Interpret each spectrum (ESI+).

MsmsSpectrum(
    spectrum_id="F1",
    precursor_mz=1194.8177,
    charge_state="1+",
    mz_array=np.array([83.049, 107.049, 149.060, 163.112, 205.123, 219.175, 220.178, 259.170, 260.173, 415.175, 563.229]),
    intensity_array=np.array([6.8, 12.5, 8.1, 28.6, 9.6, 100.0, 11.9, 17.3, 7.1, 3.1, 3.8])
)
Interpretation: Fragment formulas: 259.170 C17H23O2+, 219.175 C15H23O+, 205.123 C13H17O2+, 163.112 C11H15O+, 149.060 C9H9O2+, 107.049 C7H7O+. Tentatively Antioxidant 1010, CC(C)(C)c1cc(CCC(=O)OCC(COC(=O)CCc2cc(C(C)(C)C)c(O)c(C(C)(C)C)c2)(COC(=O)CCc2cc(C(C)(C)C)c(O)c(C(C)(C)C)c2)COC(=O)CCc2cc(C(C)(C)C)c(O)c(C(C)(C)C)c2)cc(C(C)(C)C)c1O or a related isomer (C73H108O12, [M+NH4]+). RT 8.0 min.
Chance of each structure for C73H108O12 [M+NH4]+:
Antioxidant 1010, CC(C)(C)c1cc(CCC(=O)OCC(COC(=O)CCc2cc(C(C)(C)C)c(O)c(C(C)(C)C)c2)(COC(=O)CCc2cc(C(C)(C)C)c(O)c(C(C)(C)C)c2)COC(=O)CCc2cc(C(C)(C)C)c(O)c(C(C)(C)C)c2)cc(C(C)(C)C)c1O (0.46)
something else (0.54)

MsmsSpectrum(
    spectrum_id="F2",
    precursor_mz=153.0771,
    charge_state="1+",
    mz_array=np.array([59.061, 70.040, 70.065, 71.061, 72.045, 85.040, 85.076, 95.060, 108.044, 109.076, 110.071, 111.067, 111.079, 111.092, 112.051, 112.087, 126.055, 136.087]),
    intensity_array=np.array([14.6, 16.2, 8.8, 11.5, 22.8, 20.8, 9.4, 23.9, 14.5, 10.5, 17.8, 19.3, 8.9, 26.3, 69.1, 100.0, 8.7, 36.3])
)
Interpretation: Mass differences fit C2H2O to 111.067, HNCO to 110.071. Fragment formulas: 112.051 C4H6N3O+, 111.067 C4H7N4+, 110.071 C5H8N3+, 95.060 C5H7N2+, 85.040 C3H5N2O+, 72.045 C3H6NO+. Tentative composition C6H9N4O+. RT 7.9 min.

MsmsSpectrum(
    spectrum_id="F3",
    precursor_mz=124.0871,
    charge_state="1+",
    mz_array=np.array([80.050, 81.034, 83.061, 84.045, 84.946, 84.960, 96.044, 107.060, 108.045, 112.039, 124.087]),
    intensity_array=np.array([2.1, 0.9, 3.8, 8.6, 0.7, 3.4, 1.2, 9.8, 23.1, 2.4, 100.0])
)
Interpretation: Mass differences fit NH3 to 107.060. Fragments: 107.060 C6H7N2+, 83.061 C4H7N2+, 80.050 C5H6N+. C6H10N3+; most likely C6H9N3 as [M+H]+. No structure assigned. RT 8.2 min.

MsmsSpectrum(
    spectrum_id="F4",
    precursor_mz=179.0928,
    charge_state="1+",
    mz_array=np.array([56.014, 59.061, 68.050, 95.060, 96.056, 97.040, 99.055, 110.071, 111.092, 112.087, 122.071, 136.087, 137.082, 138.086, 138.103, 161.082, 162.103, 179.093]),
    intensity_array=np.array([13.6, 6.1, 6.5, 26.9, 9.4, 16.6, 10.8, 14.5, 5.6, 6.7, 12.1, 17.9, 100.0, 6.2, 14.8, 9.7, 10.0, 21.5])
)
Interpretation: Mass differences fit C2H2O to 137.082, HNCO to 136.087. C8H11N4O+; most likely C8H10N4O as [M+H]+. No structure assigned. RT 7.9 min.
Chance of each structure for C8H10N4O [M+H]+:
N-[(Z)-1-pyrazin-2-ylethylideneamino]acetamide, CC(=O)NN=C(C)c1cnccn1 (0.10)
something else (0.90)

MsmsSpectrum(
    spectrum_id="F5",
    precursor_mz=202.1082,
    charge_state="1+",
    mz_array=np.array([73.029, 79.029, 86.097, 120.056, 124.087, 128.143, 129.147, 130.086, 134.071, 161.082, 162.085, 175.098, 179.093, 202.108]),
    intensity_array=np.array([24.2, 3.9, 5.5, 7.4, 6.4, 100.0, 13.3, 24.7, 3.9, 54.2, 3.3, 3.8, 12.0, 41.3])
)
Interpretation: Ion formula C9H16NO4+; adduct and structure open. A better scan would help confirm this. RT 7.5 min.

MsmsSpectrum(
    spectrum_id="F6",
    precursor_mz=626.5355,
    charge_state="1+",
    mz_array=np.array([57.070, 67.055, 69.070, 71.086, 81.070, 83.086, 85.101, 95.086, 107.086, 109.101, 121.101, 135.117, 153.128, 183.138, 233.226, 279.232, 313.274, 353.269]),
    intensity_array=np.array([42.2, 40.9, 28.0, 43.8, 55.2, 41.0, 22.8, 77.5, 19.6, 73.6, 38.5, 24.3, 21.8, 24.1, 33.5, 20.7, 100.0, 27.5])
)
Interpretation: C37H72NO6+; most likely C37H68O6 as [M+NH4]+. No structure assigned. Class: Glycerolipids. RT 7.3 min.

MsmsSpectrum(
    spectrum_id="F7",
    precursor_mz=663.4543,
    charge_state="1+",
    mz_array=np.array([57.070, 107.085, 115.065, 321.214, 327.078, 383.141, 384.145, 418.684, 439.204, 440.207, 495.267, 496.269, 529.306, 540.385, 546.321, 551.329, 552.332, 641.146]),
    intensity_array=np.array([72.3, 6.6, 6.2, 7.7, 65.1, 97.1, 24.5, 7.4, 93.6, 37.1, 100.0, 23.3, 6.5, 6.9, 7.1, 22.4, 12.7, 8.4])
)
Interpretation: [M+H]+ of C42H63O4P, probably Tris(2,4-di-tert-butylphenyl)phosphate, CC(C)(C)c1ccc(OP(=O)(Oc2ccc(C(C)(C)C)cc2C(C)(C)C)Oc2ccc(C(C)(C)C)cc2C(C)(C)C)c(C(C)(C)C)c1. Class: Organic phosphoric acids and derivatives. RT 8.0 min.
Chance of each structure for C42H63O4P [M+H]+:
Tris(2,4-di-tert-butylphenyl)phosphate, CC(C)(C)c1ccc(OP(=O)(Oc2ccc(C(C)(C)C)cc2C(C)(C)C)Oc2ccc(C(C)(C)C)cc2C(C)(C)C)c(C(C)(C)C)c1 (0.72)
something else (0.28)

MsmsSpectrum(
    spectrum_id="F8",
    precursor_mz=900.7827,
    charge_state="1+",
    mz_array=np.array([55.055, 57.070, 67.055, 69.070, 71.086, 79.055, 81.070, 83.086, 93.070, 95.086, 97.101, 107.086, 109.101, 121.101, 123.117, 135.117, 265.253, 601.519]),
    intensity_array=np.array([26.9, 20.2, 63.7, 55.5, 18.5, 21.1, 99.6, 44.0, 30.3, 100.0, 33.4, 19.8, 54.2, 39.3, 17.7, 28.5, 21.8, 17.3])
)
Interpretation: Fragments with one fitting formula: 121.101 C9H13+, 109.101 C8H13+, 97.101 C7H13+, 95.086 C7H11+, 83.086 C6H11+, 81.070 C6H9+, 69.070 C5H9+, 67.055 C5H7+. RT 7.8 min.

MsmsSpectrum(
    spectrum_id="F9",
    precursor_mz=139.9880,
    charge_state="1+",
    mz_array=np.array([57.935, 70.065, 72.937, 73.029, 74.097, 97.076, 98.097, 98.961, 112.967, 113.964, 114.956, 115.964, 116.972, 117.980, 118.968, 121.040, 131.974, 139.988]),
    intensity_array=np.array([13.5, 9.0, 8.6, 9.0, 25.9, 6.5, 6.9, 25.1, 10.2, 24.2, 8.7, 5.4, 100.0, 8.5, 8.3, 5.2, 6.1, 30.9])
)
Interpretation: Reads as inorganic or metal-containing ion. RT 8.2 min.

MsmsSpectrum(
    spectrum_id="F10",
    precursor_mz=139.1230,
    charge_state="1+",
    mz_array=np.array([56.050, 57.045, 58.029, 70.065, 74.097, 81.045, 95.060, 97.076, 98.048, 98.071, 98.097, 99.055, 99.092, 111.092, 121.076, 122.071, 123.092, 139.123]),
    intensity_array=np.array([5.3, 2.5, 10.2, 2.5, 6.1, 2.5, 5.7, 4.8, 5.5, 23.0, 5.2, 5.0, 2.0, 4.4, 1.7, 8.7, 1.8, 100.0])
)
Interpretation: Mass differences fit C2H4 to 111.092, C3H6 to 97.076. Tentative composition C8H15N2+. A better scan would help confirm this. RT 7.3 min.

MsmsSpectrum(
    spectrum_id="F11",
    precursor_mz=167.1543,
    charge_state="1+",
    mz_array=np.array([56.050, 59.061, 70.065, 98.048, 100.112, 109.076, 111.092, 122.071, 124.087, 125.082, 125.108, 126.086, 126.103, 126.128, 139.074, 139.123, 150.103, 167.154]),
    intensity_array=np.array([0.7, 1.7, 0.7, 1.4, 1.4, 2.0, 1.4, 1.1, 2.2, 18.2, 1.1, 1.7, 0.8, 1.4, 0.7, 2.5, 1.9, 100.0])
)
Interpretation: Mass differences fit C2H4 to 139.123. Ion formula C10H19N2+; adduct and structure open. This ion alone may not settle the call. RT 7.6 min.

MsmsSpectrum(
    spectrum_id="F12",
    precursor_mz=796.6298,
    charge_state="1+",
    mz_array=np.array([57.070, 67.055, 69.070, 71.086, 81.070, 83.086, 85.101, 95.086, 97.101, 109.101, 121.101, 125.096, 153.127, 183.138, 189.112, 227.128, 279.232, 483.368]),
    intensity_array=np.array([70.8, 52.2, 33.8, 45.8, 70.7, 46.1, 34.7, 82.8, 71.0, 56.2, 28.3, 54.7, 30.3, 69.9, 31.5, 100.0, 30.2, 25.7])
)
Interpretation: Tentative composition C46H86NO9+. This ion alone may not settle the call. RT 7.7 min.

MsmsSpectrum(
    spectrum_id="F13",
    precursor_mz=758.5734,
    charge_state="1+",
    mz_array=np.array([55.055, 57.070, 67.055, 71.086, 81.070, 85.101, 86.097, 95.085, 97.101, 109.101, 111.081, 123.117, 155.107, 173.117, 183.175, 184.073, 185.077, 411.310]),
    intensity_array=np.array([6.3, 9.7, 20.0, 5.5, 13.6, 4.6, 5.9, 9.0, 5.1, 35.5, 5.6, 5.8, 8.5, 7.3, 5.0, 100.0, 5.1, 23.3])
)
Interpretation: Fragments with one fitting formula: 173.117 C9H17O3+, 155.107 C9H15O2+, 109.101 C8H13+, 95.085 C7H11+, 86.097 C5H12N+, 81.070 C6H9+, 67.055 C5H7+, 55.055 C4H7+. RT 7.3 min.

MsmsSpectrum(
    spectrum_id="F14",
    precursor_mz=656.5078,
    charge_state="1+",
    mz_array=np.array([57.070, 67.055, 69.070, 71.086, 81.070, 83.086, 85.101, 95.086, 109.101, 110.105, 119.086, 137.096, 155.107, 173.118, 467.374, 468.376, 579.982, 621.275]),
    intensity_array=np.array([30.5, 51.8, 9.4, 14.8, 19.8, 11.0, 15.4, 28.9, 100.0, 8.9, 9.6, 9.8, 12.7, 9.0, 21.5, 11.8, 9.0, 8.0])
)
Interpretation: Peaks explained: 109.101 C8H13+, 67.055 C5H7+. C37H70NO8+; most likely C37H66O8 as [M+NH4]+. No structure assigned. Class: Glycerolipids. RT 7.6 min.

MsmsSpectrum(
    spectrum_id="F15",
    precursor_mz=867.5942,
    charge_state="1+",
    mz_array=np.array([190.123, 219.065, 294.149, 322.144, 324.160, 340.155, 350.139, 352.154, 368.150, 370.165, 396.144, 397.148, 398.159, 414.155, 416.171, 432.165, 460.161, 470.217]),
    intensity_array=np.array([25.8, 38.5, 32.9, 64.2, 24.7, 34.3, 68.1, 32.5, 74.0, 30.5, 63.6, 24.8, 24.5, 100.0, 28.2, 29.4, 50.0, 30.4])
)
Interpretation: Unknown. RT 7.4 min.

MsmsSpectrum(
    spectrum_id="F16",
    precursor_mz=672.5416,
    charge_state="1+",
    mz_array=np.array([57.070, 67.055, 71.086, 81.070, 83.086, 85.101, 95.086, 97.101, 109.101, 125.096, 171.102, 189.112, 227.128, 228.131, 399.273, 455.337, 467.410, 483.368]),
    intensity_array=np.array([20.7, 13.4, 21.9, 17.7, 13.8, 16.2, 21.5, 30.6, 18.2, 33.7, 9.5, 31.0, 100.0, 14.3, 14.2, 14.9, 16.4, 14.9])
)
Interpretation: Tentative composition C38H74NO8+. RT 7.4 min.

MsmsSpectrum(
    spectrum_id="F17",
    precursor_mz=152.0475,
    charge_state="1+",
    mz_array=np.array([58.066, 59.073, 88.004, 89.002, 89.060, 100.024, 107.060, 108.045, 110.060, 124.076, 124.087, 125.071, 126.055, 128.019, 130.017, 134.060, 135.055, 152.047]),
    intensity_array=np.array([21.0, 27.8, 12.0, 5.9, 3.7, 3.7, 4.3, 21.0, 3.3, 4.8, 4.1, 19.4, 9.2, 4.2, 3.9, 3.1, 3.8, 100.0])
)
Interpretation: Tentative composition C6H11KNO+. This ion alone may not settle the call. RT 8.2 min.

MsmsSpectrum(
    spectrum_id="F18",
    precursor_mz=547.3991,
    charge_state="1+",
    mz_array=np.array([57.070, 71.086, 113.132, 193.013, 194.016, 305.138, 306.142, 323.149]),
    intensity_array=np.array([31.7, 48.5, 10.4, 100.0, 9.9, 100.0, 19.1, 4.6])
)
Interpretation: C33H55O6+; most likely C33H54O6 as [M+H]+. No structure assigned. Class: Benzene and substituted derivatives. RT 7.5 min.
Chance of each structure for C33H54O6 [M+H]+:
Tris(2-ethylhexyl)trimellitate, CCCCC(CC)COC(=O)c1ccc(C(=O)OCC(CC)CCCC)c(C(=O)OCC(CC)CCCC)c1 (0.30)
tris(6-methylheptyl) benzene-1,2,4-tricarboxylate, CC(C)CCCCCOC(=O)c1ccc(C(=O)OCCCCCC(C)C)c(C(=O)OCCCCCC(C)C)c1 (0.12)
trioctyl benzene-1,2,4-tricarboxylate, CCCCCCCCOC(=O)c1ccc(C(=O)OCCCCCCCC)c(C(=O)OCCCCCCCC)c1 (0.11)
tris(2-ethylhexyl) benzene-1,2,3-tricarboxylate, CCCCC(CC)COC(=O)c1cccc(C(=O)OCC(CC)CCCC)c1C(=O)OCC(CC)CCCC (0.04)
tris(6-methylheptyl) benzene-1,2,3-tricarboxylate, CC(C)CCCCCOC(=O)c1cccc(C(=O)OCCCCCC(C)C)c1C(=O)OCCCCCC(C)C (0.04)
something else (0.39)

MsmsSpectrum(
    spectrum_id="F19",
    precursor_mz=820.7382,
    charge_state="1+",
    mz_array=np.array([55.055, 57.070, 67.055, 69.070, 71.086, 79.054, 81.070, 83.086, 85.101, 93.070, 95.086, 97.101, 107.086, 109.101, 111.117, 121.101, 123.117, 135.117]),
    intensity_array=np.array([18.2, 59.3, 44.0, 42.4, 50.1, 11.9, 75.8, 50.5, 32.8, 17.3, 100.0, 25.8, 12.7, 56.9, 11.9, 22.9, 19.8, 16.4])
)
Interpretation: C51H98NO6+; most likely C51H94O6 as [M+NH4]+. No structure assigned. RT 7.4 min.

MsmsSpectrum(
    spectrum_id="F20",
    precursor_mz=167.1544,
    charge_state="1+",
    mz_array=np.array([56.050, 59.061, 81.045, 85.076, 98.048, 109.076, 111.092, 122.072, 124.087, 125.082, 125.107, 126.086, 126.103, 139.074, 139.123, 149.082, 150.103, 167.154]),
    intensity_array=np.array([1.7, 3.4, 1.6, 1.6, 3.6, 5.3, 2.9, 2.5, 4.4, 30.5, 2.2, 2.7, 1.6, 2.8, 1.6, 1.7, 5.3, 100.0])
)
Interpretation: Tentative composition C10H19N2+. This ion alone may not settle the call. RT 8.1 min.

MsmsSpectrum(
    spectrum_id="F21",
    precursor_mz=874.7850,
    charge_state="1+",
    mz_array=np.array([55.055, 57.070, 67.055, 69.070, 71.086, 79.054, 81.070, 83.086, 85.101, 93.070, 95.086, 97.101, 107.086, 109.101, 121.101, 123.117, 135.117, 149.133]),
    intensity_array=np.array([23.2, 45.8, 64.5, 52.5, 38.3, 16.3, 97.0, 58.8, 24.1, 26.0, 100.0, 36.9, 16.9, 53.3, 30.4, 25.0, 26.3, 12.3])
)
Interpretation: Tentative composition C55H104NO6+. RT 8.1 min.

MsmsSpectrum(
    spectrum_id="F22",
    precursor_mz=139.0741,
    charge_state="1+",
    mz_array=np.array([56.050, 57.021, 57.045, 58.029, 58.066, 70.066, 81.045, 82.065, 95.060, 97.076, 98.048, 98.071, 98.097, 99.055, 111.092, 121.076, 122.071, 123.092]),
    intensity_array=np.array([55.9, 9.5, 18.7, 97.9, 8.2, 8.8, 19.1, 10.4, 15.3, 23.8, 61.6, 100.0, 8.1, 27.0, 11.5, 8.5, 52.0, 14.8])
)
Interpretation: Fragments with one fitting formula: 122.071 C6H8N3+, 99.055 C4H7N2O+, 98.071 C4H8N3+, 97.076 C5H9N2+, 95.060 C5H7N2+, 82.065 C5H8N+, 81.045 C4H5N2+, 70.066 C4H8N+. RT 7.8 min.

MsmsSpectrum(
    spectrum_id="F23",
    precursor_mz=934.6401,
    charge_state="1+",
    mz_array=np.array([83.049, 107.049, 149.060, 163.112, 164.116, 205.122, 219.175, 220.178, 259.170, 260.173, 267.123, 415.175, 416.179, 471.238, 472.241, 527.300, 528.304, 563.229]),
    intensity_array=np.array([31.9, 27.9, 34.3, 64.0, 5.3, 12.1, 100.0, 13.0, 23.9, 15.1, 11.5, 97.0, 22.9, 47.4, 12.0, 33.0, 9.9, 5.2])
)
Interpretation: Fragments: 415.175 C23H27O7+, 219.175 C15H23O+. [M+NH4]+ of C56H84O10; best candidate, uncertain: CC(C)(C)c1cc(CCC(=O)OCC(CO)(COC(=O)CCc2cc(C(C)(C)C)c(O)c(C(C)(C)C)c2)COC(=O)CCc2cc(C(C)(C)C)c(O)c(C(C)(C)C)c2)cc(C(C)(C)C)c1O. Class: Benzene and substituted derivatives. RT 7.3 min.
Chance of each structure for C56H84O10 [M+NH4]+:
CC(C)(C)c1cc(CCC(=O)OCC(CO)(COC(=O)CCc2cc(C(C)(C)C)c(O)c(C(C)(C)C)c2)COC(=O)CCc2cc(C(C)(C)C)c(O)c(C(C)(C)C)c2)cc(C(C)(C)C)c1O (0.68)
something else (0.32)

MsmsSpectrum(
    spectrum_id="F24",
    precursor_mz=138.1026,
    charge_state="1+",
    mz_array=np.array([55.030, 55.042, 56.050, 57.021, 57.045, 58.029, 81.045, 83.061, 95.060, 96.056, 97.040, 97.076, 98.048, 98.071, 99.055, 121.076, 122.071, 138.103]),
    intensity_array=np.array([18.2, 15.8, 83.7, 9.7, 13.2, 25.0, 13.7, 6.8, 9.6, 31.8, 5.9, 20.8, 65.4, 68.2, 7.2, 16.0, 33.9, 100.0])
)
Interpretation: Mass differences fit NH3 to 121.076, C3H6 to 96.056. C7H12N3+; most likely C7H11N3 as [M+H]+. No structure assigned. RT 8.0 min.

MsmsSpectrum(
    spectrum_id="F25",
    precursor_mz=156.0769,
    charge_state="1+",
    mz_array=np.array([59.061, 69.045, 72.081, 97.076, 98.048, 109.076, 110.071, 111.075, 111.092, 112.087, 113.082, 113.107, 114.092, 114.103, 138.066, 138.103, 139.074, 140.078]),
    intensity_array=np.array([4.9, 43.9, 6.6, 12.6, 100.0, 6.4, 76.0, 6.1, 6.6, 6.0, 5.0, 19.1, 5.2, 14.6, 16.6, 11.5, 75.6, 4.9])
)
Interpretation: Mass differences fit H2O to 138.066, CH2O2 to 110.071. [M+H]+ of C6H9N3O2, probably histidine, NC(Cc1c[nH]cn1)C(=O)O. RT 7.7 min.
Chance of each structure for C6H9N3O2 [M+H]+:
histidine, NC(Cc1c[nH]cn1)C(=O)O (0.76)
something else (0.24)

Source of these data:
Sample origin: Homo sapiens
MS platform: Q Exactive
Sample: material: human milk
MassIVE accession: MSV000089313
